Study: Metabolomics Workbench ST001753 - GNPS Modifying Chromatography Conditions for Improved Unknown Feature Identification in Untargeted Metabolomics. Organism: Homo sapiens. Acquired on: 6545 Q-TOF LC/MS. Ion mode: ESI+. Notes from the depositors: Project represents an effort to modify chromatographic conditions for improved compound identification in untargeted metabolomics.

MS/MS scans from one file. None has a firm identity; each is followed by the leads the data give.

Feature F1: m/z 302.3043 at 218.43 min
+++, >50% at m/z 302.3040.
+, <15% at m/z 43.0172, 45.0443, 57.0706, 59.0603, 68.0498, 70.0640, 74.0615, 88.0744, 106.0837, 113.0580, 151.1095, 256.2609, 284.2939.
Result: C18H40NO2+; most likely C18H39NO2 as [M+H]+. No structure assigned.

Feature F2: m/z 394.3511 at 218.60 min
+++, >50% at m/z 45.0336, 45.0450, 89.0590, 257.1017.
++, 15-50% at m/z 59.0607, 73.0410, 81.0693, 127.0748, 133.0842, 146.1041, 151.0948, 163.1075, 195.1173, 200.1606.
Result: Best ion formula, uncertain: C21H48NO5+. This spectrum alone may not be enough to confirm it. Some main peaks are unassigned, so the spectrum may be mixed.

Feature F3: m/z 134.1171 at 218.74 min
+++, >50% at m/z 86.0963 [C5H12N+ (loss of CH4O2)].
++, 15-50% at m/z 64.9266.
+, <15% at m/z 44.0500 [C2H6N+ (loss of C4H10O2)], 45.0336 [C2H5O+ (loss of C4H11NO)], 58.0653 [C3H8N+ (loss of C3H8O2)], 60.0451 [C2H6NO+ (loss of C4H10O)], 92.0571, 134.1133.
Result: C6H16NO2+; most likely C6H15NO2 as [M+H]+. No structure assigned. Estimated probability 0.90.
